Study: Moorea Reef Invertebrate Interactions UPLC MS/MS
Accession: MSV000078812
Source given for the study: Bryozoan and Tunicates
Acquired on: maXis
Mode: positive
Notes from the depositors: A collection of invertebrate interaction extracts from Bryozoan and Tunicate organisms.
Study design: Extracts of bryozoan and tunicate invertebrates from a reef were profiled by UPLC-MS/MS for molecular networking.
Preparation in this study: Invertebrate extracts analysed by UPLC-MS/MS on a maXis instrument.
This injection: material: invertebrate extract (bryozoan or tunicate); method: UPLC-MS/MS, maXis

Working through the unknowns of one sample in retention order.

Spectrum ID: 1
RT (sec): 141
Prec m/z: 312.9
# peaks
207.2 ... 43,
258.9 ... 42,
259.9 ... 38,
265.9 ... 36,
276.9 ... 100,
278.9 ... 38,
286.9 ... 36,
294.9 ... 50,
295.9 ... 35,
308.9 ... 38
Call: Reads as inorganic or metal-containing ion. Confidence 0.65.

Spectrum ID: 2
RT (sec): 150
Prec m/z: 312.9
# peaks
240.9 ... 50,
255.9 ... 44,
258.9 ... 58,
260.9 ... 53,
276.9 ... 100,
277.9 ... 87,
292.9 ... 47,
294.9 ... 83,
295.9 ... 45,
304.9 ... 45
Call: Reads as inorganic or metal-containing ion. Confidence 0.65.

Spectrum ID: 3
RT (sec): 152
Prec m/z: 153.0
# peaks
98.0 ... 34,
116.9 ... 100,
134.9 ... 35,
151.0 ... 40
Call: Reads as inorganic or metal-containing ion. Confidence 0.65.

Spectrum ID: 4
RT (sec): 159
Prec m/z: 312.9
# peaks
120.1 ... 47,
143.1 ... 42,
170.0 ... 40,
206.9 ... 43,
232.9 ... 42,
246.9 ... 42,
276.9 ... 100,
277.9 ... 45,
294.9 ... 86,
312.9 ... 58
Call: Reads as inorganic or metal-containing ion. Confidence 0.65.

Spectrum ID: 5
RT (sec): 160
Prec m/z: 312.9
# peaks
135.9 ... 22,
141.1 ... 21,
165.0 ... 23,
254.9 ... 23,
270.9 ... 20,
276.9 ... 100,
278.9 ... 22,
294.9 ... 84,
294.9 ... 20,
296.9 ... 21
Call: Reads as inorganic or metal-containing ion. Confidence 0.65.

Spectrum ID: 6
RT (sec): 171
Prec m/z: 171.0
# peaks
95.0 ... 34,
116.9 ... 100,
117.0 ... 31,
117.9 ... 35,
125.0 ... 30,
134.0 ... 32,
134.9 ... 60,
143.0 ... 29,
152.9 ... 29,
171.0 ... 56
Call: Reads as inorganic or metal-containing ion. Confidence 0.65.

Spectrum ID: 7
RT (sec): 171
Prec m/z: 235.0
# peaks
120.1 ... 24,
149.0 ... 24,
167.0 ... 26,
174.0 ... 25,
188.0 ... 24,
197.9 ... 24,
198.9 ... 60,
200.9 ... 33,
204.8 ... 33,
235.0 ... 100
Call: Reads as inorganic or metal-containing ion. Confidence 0.65.

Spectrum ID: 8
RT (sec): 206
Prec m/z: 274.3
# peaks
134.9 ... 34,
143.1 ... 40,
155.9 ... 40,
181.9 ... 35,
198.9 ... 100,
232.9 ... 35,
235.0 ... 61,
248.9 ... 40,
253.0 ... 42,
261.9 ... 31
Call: Best ion formula, uncertain: C16H36NO2+. This scan alone may not settle the call.

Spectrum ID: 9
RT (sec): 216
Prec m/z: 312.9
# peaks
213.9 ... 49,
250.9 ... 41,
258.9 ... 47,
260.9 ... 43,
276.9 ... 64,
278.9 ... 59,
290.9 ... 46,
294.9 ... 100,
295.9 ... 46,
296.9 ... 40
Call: Reads as inorganic or metal-containing ion. Confidence 0.65.

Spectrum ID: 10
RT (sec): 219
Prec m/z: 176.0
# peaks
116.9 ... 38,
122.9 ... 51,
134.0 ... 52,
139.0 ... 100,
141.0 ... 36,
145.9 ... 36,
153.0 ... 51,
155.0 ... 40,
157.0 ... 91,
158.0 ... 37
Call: Reads as inorganic or metal-containing ion. Confidence 0.65.

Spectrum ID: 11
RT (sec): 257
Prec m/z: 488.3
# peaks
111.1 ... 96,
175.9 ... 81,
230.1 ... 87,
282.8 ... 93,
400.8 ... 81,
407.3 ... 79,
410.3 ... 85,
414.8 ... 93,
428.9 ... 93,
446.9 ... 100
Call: Best ion formula, uncertain: C26H43NNaO6+. Another ion of the same compound would help confirm this.

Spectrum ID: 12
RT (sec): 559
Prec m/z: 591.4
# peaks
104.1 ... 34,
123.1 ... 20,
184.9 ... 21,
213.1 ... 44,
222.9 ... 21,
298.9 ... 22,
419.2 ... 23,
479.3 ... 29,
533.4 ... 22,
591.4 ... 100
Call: Best ion formula, uncertain: C34H55O8+. This scan alone may not settle the call.

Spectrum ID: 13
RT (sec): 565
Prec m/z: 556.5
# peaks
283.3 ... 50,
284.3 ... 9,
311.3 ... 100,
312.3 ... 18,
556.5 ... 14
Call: Best ion formula, uncertain: C34H70NO4+. This scan alone may not settle the call. Confidence 0.59.

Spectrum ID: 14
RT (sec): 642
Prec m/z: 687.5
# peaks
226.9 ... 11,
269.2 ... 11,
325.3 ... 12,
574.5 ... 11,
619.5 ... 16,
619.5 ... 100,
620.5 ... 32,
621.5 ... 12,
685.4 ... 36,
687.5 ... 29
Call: Reads as inorganic or metal-containing ion. This scan alone may not settle the call. Confidence 0.74.

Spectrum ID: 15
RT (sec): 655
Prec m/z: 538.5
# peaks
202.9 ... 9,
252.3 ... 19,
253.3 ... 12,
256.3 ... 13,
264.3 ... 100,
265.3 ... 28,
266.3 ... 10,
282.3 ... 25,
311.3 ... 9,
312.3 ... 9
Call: Tentatively the lipid Cer 34:1;O2 (C34H67NO3, [M+H]+). Confidence 0.58.

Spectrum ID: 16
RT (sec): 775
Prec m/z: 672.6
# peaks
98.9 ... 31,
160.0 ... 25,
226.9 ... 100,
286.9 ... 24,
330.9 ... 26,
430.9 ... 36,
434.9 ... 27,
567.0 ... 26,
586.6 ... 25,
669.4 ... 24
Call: Reads as inorganic or metal-containing ion. Confidence 0.65.

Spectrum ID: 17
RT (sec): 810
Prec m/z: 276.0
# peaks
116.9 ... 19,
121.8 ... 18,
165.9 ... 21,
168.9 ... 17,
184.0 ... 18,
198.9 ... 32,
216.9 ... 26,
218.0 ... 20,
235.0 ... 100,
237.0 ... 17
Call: Reads as inorganic or metal-containing ion. Confidence 0.65.

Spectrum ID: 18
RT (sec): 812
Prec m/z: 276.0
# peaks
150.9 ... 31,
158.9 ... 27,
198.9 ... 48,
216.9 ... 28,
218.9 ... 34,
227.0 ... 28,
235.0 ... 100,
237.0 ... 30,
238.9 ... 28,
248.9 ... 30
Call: Reads as inorganic or metal-containing ion. Confidence 0.65.

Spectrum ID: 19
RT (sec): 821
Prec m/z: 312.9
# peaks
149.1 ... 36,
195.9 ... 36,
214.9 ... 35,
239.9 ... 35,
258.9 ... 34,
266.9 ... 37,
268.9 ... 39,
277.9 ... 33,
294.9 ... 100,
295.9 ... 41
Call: Reads as inorganic or metal-containing ion. Confidence 0.65.

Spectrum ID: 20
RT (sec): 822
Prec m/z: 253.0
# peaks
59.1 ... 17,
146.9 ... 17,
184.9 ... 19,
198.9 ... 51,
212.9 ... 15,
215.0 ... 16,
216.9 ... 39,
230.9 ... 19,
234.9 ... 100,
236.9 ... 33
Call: Reads as inorganic or metal-containing ion. Confidence 0.65.

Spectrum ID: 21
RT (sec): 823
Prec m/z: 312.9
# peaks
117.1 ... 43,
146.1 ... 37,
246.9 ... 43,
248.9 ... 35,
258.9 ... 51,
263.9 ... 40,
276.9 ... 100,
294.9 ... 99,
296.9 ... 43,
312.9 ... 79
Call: Reads as inorganic or metal-containing ion. Confidence 0.65.

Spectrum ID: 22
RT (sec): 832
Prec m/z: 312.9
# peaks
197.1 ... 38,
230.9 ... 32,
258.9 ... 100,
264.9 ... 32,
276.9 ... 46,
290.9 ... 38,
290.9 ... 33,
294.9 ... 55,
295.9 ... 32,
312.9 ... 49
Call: Reads as inorganic or metal-containing ion. Confidence 0.65.
